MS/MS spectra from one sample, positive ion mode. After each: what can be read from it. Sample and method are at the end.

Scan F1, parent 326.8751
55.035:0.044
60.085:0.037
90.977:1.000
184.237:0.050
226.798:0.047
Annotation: Reads as inorganic or metal-containing ion. (p = 0.65). Retention 9.0 min.

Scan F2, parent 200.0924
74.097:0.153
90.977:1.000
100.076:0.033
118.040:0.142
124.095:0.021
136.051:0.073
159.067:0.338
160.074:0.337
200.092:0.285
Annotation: Best ion formula, uncertain: C10H10N5+. This spectrum alone may not be enough to confirm it. Some main peaks are unassigned, so the spectrum may be mixed. Retention 9.7 min.

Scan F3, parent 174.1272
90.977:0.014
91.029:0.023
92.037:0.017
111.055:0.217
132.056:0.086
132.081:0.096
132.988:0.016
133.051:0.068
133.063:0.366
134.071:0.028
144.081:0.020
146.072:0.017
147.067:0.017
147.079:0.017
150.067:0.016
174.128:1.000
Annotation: Best ion formula, uncertain: C12H16N+. Retention 9.7 min.

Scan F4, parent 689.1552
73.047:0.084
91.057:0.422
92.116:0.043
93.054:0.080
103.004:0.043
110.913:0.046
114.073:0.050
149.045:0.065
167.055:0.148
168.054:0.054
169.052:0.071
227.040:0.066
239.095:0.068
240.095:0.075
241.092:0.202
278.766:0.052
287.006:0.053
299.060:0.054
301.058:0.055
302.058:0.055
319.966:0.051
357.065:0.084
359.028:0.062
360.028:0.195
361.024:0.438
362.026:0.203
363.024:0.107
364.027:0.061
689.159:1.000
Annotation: By mass alone: 149.045 C5H9O5+, 93.054 C3H9O3+. No formula scored well. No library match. Retention 9.8 min.

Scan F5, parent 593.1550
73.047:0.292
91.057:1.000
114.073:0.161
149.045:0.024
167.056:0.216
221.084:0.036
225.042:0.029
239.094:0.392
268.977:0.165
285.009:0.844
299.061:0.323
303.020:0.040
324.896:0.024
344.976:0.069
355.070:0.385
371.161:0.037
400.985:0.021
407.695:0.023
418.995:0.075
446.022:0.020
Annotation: Reads as siloxane background ion. (p = 0.95). Retention 9.4 min.

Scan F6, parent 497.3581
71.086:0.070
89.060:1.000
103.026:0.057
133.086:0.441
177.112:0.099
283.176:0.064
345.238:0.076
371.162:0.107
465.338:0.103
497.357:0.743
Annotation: C30H50NaO4+; most likely C30H50O4 as [M+Na]+. No structure assigned. This scan alone may not settle the call. (p = 0.72). Retention 8.9 min.
Peak assignments: m/z 497.357 C30H50NaO4+ (precursor) | m/z 345.238 C20H34NaO3+ | m/z 71.086 C5H11+

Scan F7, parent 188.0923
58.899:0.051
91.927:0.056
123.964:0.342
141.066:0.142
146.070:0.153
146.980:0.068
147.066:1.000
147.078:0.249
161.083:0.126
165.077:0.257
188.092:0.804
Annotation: Ion formula C9H10N5+; adduct and structure open. This scan alone may not settle the call. (p = 0.97). Retention 8.7 min.
Peak assignments: m/z 188.092 C9H10N5+ (precursor) | m/z 147.078 C8H9N3+• | m/z 147.066 C7H7N4+ (C2H3N lost) | m/z 146.070 C8H8N3+ (CH2N2 lost)

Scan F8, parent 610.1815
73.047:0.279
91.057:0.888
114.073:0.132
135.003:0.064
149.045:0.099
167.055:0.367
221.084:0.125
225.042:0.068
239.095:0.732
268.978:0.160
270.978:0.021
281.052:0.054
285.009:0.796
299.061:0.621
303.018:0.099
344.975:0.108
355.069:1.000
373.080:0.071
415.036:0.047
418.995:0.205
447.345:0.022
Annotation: Reads as siloxane background ion. (p = 0.95). Retention 9.8 min.

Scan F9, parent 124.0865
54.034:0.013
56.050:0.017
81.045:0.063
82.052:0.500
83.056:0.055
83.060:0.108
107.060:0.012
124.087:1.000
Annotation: C6H10N3+; most likely C6H9N3 as [M+H]+. No structure assigned. (p = 0.84). Retention 10.1 min.
Peak assignments: m/z 124.087 C6H10N3+ (precursor) | m/z 83.060 C4H7N2+ (C2H3N lost) | m/z 81.045 C4H5N2+ (C2H5N lost)

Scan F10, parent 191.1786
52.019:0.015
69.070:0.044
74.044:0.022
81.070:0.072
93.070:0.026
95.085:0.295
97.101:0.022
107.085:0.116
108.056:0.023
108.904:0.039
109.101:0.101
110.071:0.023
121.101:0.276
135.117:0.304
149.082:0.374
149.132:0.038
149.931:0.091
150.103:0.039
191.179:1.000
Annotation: Ion formula C14H23+; adduct and structure open. (p = 1.00). Retention 8.5 min.
Peak assignments: m/z 191.179 C14H23+ (precursor) | m/z 149.132 C11H17+ (C3H6 lost) | m/z 135.117 C10H15+ (C4H8 lost) | m/z 121.101 C9H13+ (C5H10 lost) | m/z 109.101 C8H13+ (C6H10 lost) | m/z 107.085 C8H11+ (C6H12 lost) | m/z 97.101 C7H13+ (C7H10 lost) | m/z 95.085 C7H11+ (C7H12 lost) | m/z 93.070 C7H9+ (C7H14 lost) | m/z 81.070 C6H9+ | m/z 69.070 C5H9+

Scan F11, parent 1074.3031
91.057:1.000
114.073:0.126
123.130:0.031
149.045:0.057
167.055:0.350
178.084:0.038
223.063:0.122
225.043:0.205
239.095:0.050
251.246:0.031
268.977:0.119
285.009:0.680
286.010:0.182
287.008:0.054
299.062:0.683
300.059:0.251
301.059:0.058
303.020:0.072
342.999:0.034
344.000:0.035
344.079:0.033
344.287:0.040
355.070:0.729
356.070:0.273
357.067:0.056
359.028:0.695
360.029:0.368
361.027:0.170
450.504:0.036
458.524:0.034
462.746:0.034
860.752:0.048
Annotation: Reads as siloxane background ion. (p = 0.95). Retention 8.6 min.

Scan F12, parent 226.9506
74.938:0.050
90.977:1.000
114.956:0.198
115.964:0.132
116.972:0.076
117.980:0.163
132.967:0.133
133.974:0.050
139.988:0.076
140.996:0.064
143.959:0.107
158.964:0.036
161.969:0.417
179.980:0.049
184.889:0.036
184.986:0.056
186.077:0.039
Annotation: Reads as inorganic or metal-containing ion. (p = 0.80). Retention 8.6 min.

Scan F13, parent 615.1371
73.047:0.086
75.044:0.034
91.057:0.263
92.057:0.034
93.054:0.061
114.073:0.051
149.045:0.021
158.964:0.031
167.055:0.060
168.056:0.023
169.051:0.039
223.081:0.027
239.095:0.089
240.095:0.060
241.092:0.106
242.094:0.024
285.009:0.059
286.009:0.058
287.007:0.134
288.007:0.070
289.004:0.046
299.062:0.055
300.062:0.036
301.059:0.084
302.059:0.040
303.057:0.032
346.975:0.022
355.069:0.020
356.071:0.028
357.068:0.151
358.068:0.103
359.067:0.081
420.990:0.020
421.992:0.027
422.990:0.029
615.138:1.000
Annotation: By mass alone: 149.045 C6H5N4O+, 93.054 C3H9O3+, 75.044 C3H7O2+. No formula scored well. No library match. Retention 9.5 min.

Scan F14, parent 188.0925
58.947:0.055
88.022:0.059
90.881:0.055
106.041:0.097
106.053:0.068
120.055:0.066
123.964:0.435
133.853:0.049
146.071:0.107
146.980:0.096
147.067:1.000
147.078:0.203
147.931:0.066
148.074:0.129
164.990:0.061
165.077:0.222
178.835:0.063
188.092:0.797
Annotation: Ion formula C9H10N5+; adduct and structure open. This scan alone may not settle the call. (p = 0.97). Retention 9.7 min.
Peak assignments: m/z 188.092 C9H10N5+ (precursor) | m/z 148.074 C7H8N4+• | m/z 147.078 C8H9N3+• | m/z 147.067 C7H7N4+ (C2H3N lost) | m/z 146.071 C8H8N3+ (CH2N2 lost) | m/z 120.055 C6H6N3+ (C3H4N2 lost) | m/z 106.041 C5H4N3+ (C4H6N2 lost)

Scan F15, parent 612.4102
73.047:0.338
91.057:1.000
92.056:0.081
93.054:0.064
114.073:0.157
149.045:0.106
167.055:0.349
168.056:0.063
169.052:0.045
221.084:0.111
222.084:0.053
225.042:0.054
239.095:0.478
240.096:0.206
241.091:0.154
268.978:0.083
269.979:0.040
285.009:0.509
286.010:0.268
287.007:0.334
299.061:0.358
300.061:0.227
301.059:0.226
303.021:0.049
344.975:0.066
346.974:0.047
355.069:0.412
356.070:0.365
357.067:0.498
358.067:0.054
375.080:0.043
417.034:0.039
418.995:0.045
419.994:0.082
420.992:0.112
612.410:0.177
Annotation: By mass alone: 168.056 C10H6N3+, 93.054 C3H9O3+. No formula scored well. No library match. Retention 9.7 min.

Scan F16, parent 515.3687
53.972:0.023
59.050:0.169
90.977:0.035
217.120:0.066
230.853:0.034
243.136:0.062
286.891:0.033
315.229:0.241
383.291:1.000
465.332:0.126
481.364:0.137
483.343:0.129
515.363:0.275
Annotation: Losses from the precursor: CH4O to 483.343. By mass alone: 59.050 C3H7O+. Ranked ion formulas (unconfirmed): C30H52NaO5+ 0.15. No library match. Retention 8.6 min.

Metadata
Study organism: Mammalia
Mass spectrometer: Q Exactive
Study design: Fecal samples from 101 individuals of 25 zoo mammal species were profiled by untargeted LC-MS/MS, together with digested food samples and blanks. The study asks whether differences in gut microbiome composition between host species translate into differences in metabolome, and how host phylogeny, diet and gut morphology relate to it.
This injection: method: LC-MS/MS, Q Exactive, DDA
Title: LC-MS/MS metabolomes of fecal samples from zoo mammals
